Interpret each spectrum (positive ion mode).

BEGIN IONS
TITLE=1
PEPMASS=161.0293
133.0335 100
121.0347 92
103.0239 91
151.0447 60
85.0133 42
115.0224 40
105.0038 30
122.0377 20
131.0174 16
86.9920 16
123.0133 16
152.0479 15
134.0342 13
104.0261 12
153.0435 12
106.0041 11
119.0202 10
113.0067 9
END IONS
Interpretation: Reads as magnesium adduct ion (MgC4H9O5+). Retention 0.2 min.

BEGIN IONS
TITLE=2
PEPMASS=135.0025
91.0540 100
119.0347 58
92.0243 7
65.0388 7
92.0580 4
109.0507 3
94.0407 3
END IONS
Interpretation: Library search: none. Formula: undetermined. Retention 0.3 min.

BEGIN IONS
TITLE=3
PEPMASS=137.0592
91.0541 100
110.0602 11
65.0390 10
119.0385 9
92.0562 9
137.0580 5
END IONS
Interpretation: Likely formula C8H8O2 ([M+H]+, ion C8H9O2+). Retention 0.3 min.
Structure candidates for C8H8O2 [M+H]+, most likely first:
  3,4-Dihydroxystyrene, C=Cc1ccc(O)c(O)c1 0.08
  2-hydroxy-3-methylcyclohepta-2,4,6-trien-1-one, Cc1ccccc(=O)c1O 0.04
  2'-Hydroxyacetophenone, CC(=O)c1ccccc1O 0.03
  Phenylacetic acid, O=C(O)Cc1ccccc1 0.03
  other 0.82
Assigned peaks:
  65.0390 C5H5+ (C3H4O2 lost)
  91.0541 C7H7+ (CH2O2 lost)
  137.0580 precursor

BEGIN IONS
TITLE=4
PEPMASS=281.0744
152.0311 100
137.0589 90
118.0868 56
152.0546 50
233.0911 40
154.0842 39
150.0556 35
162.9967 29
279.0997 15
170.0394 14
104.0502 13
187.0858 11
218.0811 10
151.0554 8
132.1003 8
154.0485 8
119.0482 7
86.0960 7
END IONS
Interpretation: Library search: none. Formula: undetermined. Mass differences fit C5H7NO3 to 152.0311. Low-mass fragments fit 86.0960 C5H12N+. Retention 0.4 min.

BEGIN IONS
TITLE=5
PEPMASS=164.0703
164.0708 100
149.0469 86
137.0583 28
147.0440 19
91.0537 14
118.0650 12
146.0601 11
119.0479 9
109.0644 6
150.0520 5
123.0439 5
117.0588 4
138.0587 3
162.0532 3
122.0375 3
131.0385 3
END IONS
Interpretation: Likely formula C9H9NO2 ([M+H]+, ion C9H10NO2+). Retention 0.4 min.
Structure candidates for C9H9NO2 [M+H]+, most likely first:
  3,4-dihydroisoquinoline-6,7-diol, Oc1cc2c(cc1O)CCN=C2 0.28
  3,4-dihydroisoquinoline-7,8-diol, Oc1ccc2c(c1O)C=NCC2 0.06
  other 0.66
Assigned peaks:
  91.0537 C7H7+ (C2H3NO2 lost)
  109.0644 C7H9O+ (C2HNO lost)
  118.0650 C8H8N+ (CH2O2 lost)
  119.0479 C8H7O+ (CH3NO lost)
  123.0439 C7H7O2+ (C2H3N lost)
  137.0583 C8H9O2+ (HCN lost)
  146.0601 C9H8NO+ (H2O lost)
  147.0440 C9H7O2+ (NH3 lost)
  149.0469 C8H7NO2+•
  164.0708 precursor

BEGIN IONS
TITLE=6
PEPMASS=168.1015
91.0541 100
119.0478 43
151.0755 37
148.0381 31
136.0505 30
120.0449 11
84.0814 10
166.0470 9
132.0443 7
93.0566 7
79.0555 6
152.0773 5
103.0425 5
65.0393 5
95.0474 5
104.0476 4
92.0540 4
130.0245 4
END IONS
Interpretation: Best ion formula, uncertain: C9H14NO2+. Another ion of the same compound would help confirm this. Retention 0.5 min.
Assigned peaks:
  65.0393 C5H5+
  84.0814 C5H10N+ (C4H4O2 lost)
  91.0541 C7H7+ (C2H7NO2 lost)
  119.0478 C8H7O+ (CH7NO lost)
  120.0449 C7H6NO+ (C2H8O lost)
  136.0505 C8H8O2+•
  151.0755 C9H11O2+ (NH3 lost)

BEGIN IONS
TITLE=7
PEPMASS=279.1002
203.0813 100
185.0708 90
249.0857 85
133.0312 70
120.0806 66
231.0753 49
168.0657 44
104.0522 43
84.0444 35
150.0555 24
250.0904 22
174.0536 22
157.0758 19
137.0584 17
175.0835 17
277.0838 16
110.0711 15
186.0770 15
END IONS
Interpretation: Ion formula C10H19N2O5S+; adduct and structure open. This scan alone may not settle the call. Retention 0.5 min.

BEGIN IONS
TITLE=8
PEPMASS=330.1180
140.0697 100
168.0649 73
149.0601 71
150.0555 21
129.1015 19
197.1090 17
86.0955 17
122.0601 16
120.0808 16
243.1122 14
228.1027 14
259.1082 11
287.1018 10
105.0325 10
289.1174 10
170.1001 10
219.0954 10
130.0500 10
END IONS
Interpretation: Best ion formula, uncertain: C14H20NO8+. Retention 0.5 min.
Structure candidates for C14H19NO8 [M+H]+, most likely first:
  Lithospermoside, N#CC=C1C=CC(O)C(O)C1OC1OC(CO)C(O)C(O)C1O 0.20
  other 0.80
Assigned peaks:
  86.0955 C5H12N+
  105.0325 C7H5O+
  120.0808 C8H10N+
  122.0601 C7H8NO+
  130.0500 C5H8NO3+
  140.0697 C7H10NO2+
  149.0601 C9H9O2+
  168.0649 C8H10NO3+

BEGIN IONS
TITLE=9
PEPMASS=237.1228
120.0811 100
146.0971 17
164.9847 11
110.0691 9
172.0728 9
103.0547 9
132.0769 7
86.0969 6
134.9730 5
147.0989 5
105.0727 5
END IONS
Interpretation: Best ion formula, uncertain: C12H17N2O3+. Another ion of the same compound would help confirm this. Retention 0.7 min.
Assigned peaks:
  86.0969 C5H12N+
  103.0547 C8H7+
  120.0811 C8H10N+

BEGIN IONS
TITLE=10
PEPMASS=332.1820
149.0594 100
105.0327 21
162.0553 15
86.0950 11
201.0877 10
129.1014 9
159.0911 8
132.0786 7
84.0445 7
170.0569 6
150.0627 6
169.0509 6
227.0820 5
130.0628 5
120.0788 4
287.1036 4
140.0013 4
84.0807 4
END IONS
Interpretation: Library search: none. Formula: undetermined. Low-mass fragments fit 84.0445 C4H6NO+. Retention 0.7 min.

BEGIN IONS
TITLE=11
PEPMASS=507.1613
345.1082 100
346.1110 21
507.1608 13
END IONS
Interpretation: Likely formula C23H26N2O11 ([M+H]+, ion C23H27N2O11+). Retention 0.8 min.
Structure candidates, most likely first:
  2-Decarboxybetanin, O=C(O)C1=CC(=CC=[N+]2CCc3cc(OC4OC(CO)C(O)C(O)C4O)c(O)cc32)CC(C(=O)O)N1 as [M]+ 0.09
  O=C(O)C1CC(C=CN2c3cc(O)c(OC4OC(CO)C(O)C(O)C4O)cc3CC2C(=O)O)=CC=N1 as [M+H]+ 0.07
  other 0.84
Assigned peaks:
  345.1082 C17H17N2O6+
  507.1608 precursor

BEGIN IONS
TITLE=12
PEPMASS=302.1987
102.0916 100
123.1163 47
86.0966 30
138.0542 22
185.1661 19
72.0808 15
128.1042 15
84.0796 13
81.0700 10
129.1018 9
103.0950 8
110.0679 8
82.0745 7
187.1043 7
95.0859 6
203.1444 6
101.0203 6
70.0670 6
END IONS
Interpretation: Best ion formula, uncertain: C15H28NO5+. Retention 0.9 min.
Assigned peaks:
  72.0808 C4H10N+
  81.0700 C6H9+
  84.0796 C5H10N+
  86.0966 C5H12N+
  95.0859 C7H11+
  102.0916 C5H12NO+
  123.1163 C9H15+
  138.0542 C7H8NO2+

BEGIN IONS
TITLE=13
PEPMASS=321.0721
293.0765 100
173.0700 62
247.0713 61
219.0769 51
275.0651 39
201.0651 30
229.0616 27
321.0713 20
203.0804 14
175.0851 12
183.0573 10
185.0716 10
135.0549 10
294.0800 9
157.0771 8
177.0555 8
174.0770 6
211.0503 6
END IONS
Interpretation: Likely formula C14H12N2O7 ([M+H]+, ion C14H13N2O7+). Retention 0.9 min.
Assigned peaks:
  135.0549 C7H7N2O+
  173.0700 C10H9N2O+
  175.0851 C10H11N2O+
  201.0651 C11H9N2O2+
  203.0804 C11H11N2O2+
  211.0503 C12H7N2O2+
  247.0713 C12H11N2O4+ (C2H2O3 lost)
  275.0651 C13H11N2O5+ (CH2O2 lost)
  293.0765 C13H13N2O6+ (CO lost)
  321.0713 precursor

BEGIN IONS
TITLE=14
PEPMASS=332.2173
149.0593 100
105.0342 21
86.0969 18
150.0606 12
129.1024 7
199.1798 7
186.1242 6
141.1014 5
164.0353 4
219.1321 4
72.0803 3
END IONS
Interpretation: Best ion formula, uncertain: C15H30N3O5+. This scan alone may not settle the call. Retention 0.9 min.
Assigned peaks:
  86.0969 C5H12N+
  129.1024 C6H13N2O+
  141.1014 C7H13N2O+
  149.0593 C9H9O2+
  199.1798 C11H23N2O+

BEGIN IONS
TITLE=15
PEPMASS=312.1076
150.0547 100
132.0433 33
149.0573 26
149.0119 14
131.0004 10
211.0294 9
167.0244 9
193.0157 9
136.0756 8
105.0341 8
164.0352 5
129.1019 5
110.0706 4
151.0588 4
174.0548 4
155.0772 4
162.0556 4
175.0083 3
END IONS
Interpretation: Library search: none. Formula: undetermined. Mass differences fit C6H10O5 to 150.0547, C6H12O6 to 132.0433. Low-mass fragments fit 136.0756 C8H10NO+. Retention 1.0 min.

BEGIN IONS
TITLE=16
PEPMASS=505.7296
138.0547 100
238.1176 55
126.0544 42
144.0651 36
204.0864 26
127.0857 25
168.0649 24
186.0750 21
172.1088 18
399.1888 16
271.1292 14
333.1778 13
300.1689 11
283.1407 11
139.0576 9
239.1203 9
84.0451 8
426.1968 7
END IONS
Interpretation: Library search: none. Formula: undetermined. Low-mass fragments fit 168.0649 C8H10NO3+, 144.0651 C6H10NO3+, 138.0547 C7H8NO2+, 126.0544 C6H8NO2+. Retention 1.0 min.

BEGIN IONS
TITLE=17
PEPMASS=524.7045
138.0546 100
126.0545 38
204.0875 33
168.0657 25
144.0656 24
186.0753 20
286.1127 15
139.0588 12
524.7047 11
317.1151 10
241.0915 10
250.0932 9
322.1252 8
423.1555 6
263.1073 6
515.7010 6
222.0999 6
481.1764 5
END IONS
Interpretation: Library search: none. Formula: undetermined. Low-mass fragments fit 168.0657 C8H10NO3+, 144.0656 C6H10NO3+, 138.0546 C7H8NO2+, 126.0545 C6H8NO2+. Retention 1.1 min.

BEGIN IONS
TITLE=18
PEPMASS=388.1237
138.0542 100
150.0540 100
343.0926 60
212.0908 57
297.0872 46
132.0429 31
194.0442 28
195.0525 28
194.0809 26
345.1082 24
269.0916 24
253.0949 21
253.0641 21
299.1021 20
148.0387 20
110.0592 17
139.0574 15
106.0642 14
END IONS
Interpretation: Best ion formula, uncertain: C16H22NO10+. Retention 1.2 min.
Assigned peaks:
  106.0642 C7H8N+
  110.0592 C6H8NO+
  138.0542 C7H8NO2+
  148.0387 C8H6NO2+
  150.0540 C8H8NO2+
  194.0442 C9H8NO4+
  194.0809 C10H12NO3+
  195.0525 C9H9NO4+•
  212.0908 C10H14NO4+

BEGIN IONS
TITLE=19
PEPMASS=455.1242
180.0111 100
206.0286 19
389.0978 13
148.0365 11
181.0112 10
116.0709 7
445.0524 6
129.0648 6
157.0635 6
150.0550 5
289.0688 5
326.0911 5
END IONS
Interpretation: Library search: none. Formula: undetermined. Low-mass fragments fit 129.0648 C5H9N2O2+, 116.0709 C5H10NO2+. Retention 1.2 min.

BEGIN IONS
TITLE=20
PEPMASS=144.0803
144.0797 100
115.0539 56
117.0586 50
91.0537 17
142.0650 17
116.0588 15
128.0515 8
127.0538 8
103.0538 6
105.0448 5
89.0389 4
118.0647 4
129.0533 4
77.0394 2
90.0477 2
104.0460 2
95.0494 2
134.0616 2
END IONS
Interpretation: Ion formula C10H10N+; adduct and structure open. Retention 1.3 min.

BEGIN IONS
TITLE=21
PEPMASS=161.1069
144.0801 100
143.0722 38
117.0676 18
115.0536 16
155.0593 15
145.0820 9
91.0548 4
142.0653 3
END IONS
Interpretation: Likely Tryptamine, NCCc1c[nH]c2ccccc12 (C10H12N2, [M+H]+). Likely class: Indoles and derivatives. Retention 1.3 min.
Structure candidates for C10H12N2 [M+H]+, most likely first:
  Tryptamine, NCCc1c[nH]c2ccccc12 0.83
  other 0.17
Assigned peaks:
  91.0548 C7H7+ (C3H6N2 lost)
  115.0536 C9H7+ (CH6N2 lost)
  143.0722 C10H9N+•
  144.0801 C10H10N+ (NH3 lost)

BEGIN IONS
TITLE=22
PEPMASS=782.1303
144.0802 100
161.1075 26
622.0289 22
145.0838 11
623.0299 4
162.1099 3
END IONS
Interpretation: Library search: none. Formula: undetermined. Low-mass fragments fit 161.1075 C10H13N2+, 144.0802 C10H10N+. Retention 1.3 min.

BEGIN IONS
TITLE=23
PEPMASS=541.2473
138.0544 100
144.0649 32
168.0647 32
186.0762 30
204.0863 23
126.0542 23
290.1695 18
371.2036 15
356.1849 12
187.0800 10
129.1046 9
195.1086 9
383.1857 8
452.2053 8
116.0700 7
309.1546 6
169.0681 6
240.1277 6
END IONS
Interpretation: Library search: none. Formula: undetermined. Low-mass fragments fit 144.0649 C6H10NO3+, 138.0544 C7H8NO2+, 116.0700 C5H10NO2+. Retention 1.4 min.

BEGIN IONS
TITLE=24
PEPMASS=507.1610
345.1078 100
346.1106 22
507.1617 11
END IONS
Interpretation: Likely formula C23H26N2O11 ([M+H]+, ion C23H27N2O11+). Retention 1.4 min.
Structure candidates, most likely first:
  2-Decarboxybetanin, O=C(O)C1=CC(=CC=[N+]2CCc3cc(OC4OC(CO)C(O)C(O)C4O)c(O)cc32)CC(C(=O)O)N1 as [M]+ 0.09
  O=C(O)C1CC(C=CN2c3cc(O)c(OC4OC(CO)C(O)C(O)C4O)cc3CC2C(=O)O)=CC=N1 as [M+H]+ 0.07
  other 0.84
Assigned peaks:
  345.1078 C17H17N2O6+
  507.1617 precursor

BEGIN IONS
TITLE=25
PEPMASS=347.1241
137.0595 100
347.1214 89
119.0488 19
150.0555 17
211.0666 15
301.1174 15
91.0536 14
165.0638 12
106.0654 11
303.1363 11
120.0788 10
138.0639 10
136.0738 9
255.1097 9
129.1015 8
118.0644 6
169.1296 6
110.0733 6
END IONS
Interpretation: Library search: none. Formula: undetermined. Mass differences fit CH2O2 to 301.1174. Low-mass fragments fit 118.0644 C8H8N+, 106.0654 C7H8N+, 91.0536 C7H7+. Retention 1.4 min.

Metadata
Source given for the study: food metagenome
Instrument: maXis
Material: kvaass
Method: dilution 1x
Study: GFOP - subsets - Qemistree
Repository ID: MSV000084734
